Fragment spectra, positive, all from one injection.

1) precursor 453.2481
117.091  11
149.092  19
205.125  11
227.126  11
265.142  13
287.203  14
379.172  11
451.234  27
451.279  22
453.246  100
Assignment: Best ion formula, uncertain: C24H37O8+. Another ion of the same compound would help confirm this. Retention time: 271 s.

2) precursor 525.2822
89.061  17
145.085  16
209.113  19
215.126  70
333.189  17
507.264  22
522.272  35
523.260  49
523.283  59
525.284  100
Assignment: Best ion formula, uncertain: C29H42NaO7+. Retention time: 272 s.

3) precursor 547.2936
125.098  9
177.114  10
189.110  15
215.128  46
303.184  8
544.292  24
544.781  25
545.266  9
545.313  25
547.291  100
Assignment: No annotation. Retention time: 273 s.

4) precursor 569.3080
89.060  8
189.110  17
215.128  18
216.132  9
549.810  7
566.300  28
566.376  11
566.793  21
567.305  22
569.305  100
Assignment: By mass alone: 89.060 C4H9O2+. Retention time: 274 s.

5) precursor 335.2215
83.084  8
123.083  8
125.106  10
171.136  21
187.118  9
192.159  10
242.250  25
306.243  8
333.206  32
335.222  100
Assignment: Best ion formula, uncertain: C20H31O4+. Retention time: 280 s.

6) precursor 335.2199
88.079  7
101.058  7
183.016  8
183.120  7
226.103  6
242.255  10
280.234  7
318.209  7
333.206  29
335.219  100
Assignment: Best ion formula, uncertain: C18H32NaO4+. A better scan would help confirm this. Retention time: 281 s.

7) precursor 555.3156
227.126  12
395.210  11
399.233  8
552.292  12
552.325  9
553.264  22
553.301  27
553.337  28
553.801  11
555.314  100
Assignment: Best ion formula, uncertain: C27H48NaO10+. Another ion of the same compound would help confirm this. Retention time: 281 s.

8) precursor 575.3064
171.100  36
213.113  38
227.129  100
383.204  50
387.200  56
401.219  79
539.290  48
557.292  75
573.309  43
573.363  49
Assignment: Best ion formula, uncertain: C28H47O12+. A better scan would help confirm this. Retention time: 283 s.

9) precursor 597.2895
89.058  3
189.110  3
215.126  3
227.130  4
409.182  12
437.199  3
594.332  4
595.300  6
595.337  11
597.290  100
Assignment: Best ion formula, uncertain: C28H46NaO12+. A better scan would help confirm this. Retention time: 284 s.

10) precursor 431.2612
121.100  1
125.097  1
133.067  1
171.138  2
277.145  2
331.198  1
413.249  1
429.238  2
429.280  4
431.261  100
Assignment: Best ion formula, uncertain: C20H40NaO8+. Another ion of the same compound would help confirm this. Retention time: 284 s.

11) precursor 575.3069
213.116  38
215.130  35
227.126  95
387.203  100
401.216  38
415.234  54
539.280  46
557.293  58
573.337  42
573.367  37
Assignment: Best ion formula, uncertain: C28H47O12+. A better scan would help confirm this. Retention time: 285 s.

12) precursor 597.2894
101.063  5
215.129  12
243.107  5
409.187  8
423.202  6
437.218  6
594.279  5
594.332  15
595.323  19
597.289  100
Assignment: Best ion formula, uncertain: C28H46NaO12+. A better scan would help confirm this. Retention time: 285 s.

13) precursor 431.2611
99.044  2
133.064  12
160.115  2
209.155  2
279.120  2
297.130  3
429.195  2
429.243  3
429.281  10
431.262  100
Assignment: The ion is C20H40NaO8+. Another ion of the same compound would help confirm this. Retention time: 285 s.

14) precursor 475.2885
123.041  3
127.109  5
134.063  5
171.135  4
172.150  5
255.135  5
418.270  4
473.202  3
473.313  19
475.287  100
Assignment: Best ion formula, uncertain: C22H44NaO9+. Another ion of the same compound would help confirm this. Retention time: 285 s.

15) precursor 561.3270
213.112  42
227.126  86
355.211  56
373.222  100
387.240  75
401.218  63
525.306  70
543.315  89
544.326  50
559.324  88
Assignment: Best ion formula, uncertain: C28H49O11+. Retention time: 287 s.

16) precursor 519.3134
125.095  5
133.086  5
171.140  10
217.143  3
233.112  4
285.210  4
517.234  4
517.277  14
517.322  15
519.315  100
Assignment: Best ion formula, uncertain: C24H48NaO10+. Another ion of the same compound would help confirm this. Retention time: 287 s.

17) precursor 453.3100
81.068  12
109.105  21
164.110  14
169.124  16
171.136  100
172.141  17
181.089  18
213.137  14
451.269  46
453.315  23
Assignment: Unassigned. Retention time: 287 s.

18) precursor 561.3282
227.129  46
355.212  34 (C19H31O6+)
369.229  32
373.224  55
387.237  41 (C20H35O7+ (C8H14O4 lost))
401.219  31
525.306  47 (C28H45O9+ (2 H2O lost))
543.317  100 (C28H47O10+ (H2O lost))
544.319  33
559.322  27
Assignment: Best ion formula, uncertain: C28H49O11+. Retention time: 288 s.

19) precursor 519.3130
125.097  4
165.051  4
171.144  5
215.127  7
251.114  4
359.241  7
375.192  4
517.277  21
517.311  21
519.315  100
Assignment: Best ion formula, uncertain: C24H48NaO10+. Another ion of the same compound would help confirm this. Retention time: 288 s.

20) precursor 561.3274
125.096  29 (C8H13O+)
227.128  69 (C12H19O4+)
355.211  38 (C19H31O6+)
369.226  34 (C20H33O6+ (C8H16O5 lost))
373.221  65 (C19H33O7+ (C9H16O4 lost))
387.235  44 (C20H35O7+ (C8H14O4 lost))
401.217  58 (C20H33O8+ (C8H16O3 lost))
525.303  36 (C28H45O9+ (2 H2O lost))
543.315  100 (C28H47O10+ (H2O lost))
544.322  29 (C28H48O10+•)
Assignment: Best ion formula, uncertain: C28H49O11+. Retention time: 289 s.

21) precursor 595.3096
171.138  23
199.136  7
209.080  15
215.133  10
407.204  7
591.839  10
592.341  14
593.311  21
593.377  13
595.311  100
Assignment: By mass alone: 171.138 C10H19O2+. Retention time: 290 s.

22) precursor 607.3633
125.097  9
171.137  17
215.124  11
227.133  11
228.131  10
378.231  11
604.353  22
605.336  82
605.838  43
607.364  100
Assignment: Best ion formula, uncertain: C28H56NaO12+. Another ion of the same compound would help confirm this. Retention time: 290 s.

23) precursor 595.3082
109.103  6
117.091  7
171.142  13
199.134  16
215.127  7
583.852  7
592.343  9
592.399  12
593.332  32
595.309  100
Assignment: Best ion formula, uncertain: C29H48NaO11+. Another ion of the same compound would help confirm this. Retention time: 291 s.

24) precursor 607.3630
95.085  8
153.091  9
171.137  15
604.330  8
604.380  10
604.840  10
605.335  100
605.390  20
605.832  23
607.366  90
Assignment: Best ion formula, uncertain: C28H56NaO12+. Another ion of the same compound would help confirm this. Some main peaks are unassigned, so the spectrum may be mixed. Retention time: 291 s.

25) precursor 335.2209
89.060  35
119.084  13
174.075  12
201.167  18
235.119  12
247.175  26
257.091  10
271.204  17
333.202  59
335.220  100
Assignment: Best ion formula, uncertain: C20H31O4+. Retention time: 291 s.

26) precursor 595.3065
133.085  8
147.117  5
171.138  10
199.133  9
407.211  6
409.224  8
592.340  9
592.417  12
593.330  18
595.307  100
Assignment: By mass alone: 171.138 C10H19O2+, 147.117 C11H15+. Retention time: 292 s.

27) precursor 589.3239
213.115  22
227.126  73 (C12H19O4+)
228.130  19
383.205  49 (C20H31O7+)
401.216  100 (C20H33O8+ (C9H16O4 lost))
415.232  59 (C21H35O8+ (C8H14O4 lost))
553.300  72 (C29H45O10+ (2 H2O lost))
571.310  40 (C29H47O11+ (H2O lost))
587.315  33
589.317  41 (precursor)
Assignment: Best ion formula, uncertain: C29H49O12+. Retention time: 292 s.

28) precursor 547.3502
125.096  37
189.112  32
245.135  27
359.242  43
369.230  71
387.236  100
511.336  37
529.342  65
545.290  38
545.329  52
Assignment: Best ion formula, uncertain: C28H51O10+. A better scan would help confirm this. Retention time: 292 s.

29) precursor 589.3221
189.112  22 (C9H17O4+)
213.113  28 (C11H17O4+)
227.129  65
383.207  29 (C20H31O7+)
397.224  20
401.217  100 (C20H33O8+ (C9H16O4 lost))
415.231  41 (C21H35O8+ (C8H14O4 lost))
553.301  50 (C29H45O10+ (2 H2O lost))
571.311  39 (C29H47O11+ (H2O lost))
572.315  22
Assignment: Best ion formula, uncertain: C29H49O12+. Retention time: 293 s.

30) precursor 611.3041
89.058  2
211.094  7 (C9H16NaO4+)
227.127  4 (C12H19O4+)
423.199  13
424.196  3
437.218  9 (C23H33O8+ (C6H15NaO4 lost))
608.346  2
609.287  4
609.328  5
611.304  100 (precursor)
Assignment: Best ion formula, uncertain: C29H48NaO12+. Retention time: 293 s.
